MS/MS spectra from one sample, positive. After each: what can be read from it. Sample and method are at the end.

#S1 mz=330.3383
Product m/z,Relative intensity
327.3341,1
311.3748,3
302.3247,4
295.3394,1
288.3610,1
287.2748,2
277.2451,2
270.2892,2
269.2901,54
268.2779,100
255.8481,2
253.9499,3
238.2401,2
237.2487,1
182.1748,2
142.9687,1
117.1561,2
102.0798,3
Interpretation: Ion formula probably C20H44NO2+. This scan alone may not settle the call. Retention time: 970 s.

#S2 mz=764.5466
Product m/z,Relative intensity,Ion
746.4507,2,
610.5633,9,
609.8206,1,
592.5156,100,
591.5416,3,
570.5604,66,
569.7500,5,
540.3044,1,
522.3285,4,
493.2898,1,
448.2894,1,
401.2032,1,
194.9576,95,C3H2NO7P+•
176.9567,2,
Interpretation: Ion formula probably C40H79NO10P+. This scan alone may not settle the call. Retention time: 970 s.

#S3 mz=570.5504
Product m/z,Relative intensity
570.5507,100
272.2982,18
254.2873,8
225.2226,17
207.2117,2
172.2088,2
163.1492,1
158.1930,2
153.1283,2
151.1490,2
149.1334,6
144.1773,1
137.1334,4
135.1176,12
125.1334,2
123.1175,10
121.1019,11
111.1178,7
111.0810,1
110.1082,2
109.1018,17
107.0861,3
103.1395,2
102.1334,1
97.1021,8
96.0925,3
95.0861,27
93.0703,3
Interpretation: Low-mass fragments fit 163.1492 C12H19+, 153.1283 C10H17O+, 151.1490 C11H19+, 149.1334 C11H17+, 137.1334 C10H17+, 135.1176 C10H15+, 125.1334 C9H17+, 123.1175 C9H15+, 121.1019 C9H13+, 111.1178 C8H15+, 109.1018 C8H13+, 107.0861 C8H11+, 97.1021 C7H13+, 95.0861 C7H11+, 93.0703 C7H9+. Retention time: 972 s.

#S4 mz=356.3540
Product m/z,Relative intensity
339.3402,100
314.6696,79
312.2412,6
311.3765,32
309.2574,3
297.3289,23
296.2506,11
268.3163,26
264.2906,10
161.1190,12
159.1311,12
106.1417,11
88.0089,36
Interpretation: Ion formula C22H46NO2+; adduct and structure open. Much of the strong signal is not assigned to this ion. Retention time: 978 s.

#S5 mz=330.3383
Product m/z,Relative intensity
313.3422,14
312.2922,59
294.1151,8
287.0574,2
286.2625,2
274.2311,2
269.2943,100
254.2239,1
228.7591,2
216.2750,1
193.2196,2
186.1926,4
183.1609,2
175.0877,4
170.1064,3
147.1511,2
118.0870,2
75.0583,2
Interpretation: Ion formula probably C20H44NO2+. Much of the strong signal is not assigned to this ion. Retention time: 979 s.

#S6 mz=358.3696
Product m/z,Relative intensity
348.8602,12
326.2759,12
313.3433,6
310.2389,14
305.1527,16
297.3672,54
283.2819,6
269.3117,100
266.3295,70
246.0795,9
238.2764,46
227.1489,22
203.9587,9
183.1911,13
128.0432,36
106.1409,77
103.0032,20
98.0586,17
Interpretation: Ion formula probably C22H48NO2+. This scan alone may not settle the call. Retention time: 979 s.

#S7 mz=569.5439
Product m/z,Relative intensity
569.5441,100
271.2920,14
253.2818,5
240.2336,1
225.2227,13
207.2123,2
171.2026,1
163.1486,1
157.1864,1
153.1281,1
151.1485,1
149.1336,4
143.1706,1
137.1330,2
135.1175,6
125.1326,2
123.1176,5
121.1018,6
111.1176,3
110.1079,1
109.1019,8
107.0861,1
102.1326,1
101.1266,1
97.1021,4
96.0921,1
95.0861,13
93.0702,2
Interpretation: Low-mass fragments fit 163.1486 C12H19+, 153.1281 C10H17O+, 149.1336 C11H17+, 137.1330 C10H17+, 135.1175 C10H15+, 123.1176 C9H15+, 121.1018 C9H13+, 111.1176 C8H15+, 109.1019 C8H13+, 107.0861 C8H11+, 97.1021 C7H13+, 95.0861 C7H11+, 93.0702 C7H9+. Retention time: 981 s.

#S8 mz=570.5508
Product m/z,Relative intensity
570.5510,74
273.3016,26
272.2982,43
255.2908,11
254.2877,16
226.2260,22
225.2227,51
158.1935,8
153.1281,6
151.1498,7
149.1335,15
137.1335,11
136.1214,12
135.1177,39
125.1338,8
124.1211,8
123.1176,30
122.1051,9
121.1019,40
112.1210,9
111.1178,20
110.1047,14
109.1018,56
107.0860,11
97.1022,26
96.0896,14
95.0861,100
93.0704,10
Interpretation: Low-mass fragments fit 153.1281 C10H17O+, 149.1335 C11H17+, 137.1335 C10H17+, 135.1177 C10H15+, 125.1338 C9H17+, 123.1176 C9H15+, 121.1019 C9H13+, 111.1178 C8H15+, 109.1018 C8H13+, 107.0860 C8H11+, 97.1022 C7H13+, 95.0861 C7H11+, 93.0704 C7H9+. Retention time: 982 s.

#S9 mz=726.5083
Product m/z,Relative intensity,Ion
726.5083,11,C38H74NNaO8P+ precursor
667.4346,25,C35H65NaO8P+
543.4415,65,C33H60NaO4+
521.4594,45,C33H61O4+
450.3002,1,
439.2237,3,
413.2083,3,
237.2228,2,
211.2069,3,
184.0741,1,
146.9826,100,C2H5NaO4P+
146.9622,1,
95.0861,1,
Interpretation: Ion C38H74NNaO8P+, likely [M+Na]+ of C38H74NO8P; structure open. Likely class: Glycerophospholipids. Retention time: 985 s.

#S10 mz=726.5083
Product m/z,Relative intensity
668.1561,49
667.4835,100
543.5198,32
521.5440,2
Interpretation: Ion formula probably C38H74NNaO8P+. This scan alone may not settle the call. Much of the strong signal is not assigned to this ion. Retention time: 985 s.

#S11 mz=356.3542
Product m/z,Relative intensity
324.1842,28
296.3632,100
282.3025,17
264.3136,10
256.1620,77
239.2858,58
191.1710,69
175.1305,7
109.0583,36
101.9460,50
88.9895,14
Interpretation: Ion formula probably C22H46NO2+. Much of the strong signal is not assigned to this ion. Retention time: 987 s.

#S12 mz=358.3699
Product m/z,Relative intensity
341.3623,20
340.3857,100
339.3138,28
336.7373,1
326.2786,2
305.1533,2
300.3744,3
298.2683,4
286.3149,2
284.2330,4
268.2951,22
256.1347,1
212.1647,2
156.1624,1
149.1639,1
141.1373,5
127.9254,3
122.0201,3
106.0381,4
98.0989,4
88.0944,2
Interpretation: Ion formula probably C22H48NO2+. Retention time: 988 s.

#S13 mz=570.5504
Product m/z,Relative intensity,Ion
570.5507,100,C35H72NO4+ precursor
272.2982,18,
254.2874,7,
225.2226,16,C15H29O+
207.2116,3,C15H27+
172.2092,3,
165.1648,1,C12H21+
163.1480,2,
153.1277,1,C10H17O+
151.1495,2,C11H19+
149.1334,5,C11H17+
144.1765,1,C9H22N+
137.1331,4,C10H17+
135.1177,13,C10H15+
125.1334,3,C9H17+
123.1175,9,C9H15+
121.1019,11,C9H13+
115.1394,1,
111.1178,6,C8H15+
111.0806,1,C7H11O+
110.1075,2,
109.1018,18,C8H13+
107.0859,3,C8H11+
103.1389,2,
97.1022,7,C7H13+
96.0925,3,
95.0861,28,C7H11+
93.0704,3,C7H9+
Interpretation: Ion formula probably C35H72NO4+. This scan alone may not settle the call. Retention time: 990 s.

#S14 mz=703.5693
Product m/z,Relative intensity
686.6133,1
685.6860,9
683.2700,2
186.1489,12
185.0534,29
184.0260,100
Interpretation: Ion formula probably C47H75O4+. This scan alone may not settle the call. Much of the strong signal is not assigned to this ion. Retention time: 993 s.

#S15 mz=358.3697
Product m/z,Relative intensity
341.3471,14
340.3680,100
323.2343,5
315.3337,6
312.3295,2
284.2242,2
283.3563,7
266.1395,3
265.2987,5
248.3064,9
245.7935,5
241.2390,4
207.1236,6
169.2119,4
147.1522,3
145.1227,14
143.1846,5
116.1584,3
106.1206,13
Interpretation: Ion formula C22H48NO2+; adduct and structure open. Much of the strong signal is not assigned to this ion. Retention time: 998 s.

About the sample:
Organism or sample type: Homo sapiens
Acquired on: LTQ Orbitrap Velos
Preparation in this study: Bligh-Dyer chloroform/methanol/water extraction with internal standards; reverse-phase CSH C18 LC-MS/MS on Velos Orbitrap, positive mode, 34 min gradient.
Sample metadata: time: 48 h; treatment: viral protein NSP4 plasmid; strain: HEK293T; material: cells
Dataset: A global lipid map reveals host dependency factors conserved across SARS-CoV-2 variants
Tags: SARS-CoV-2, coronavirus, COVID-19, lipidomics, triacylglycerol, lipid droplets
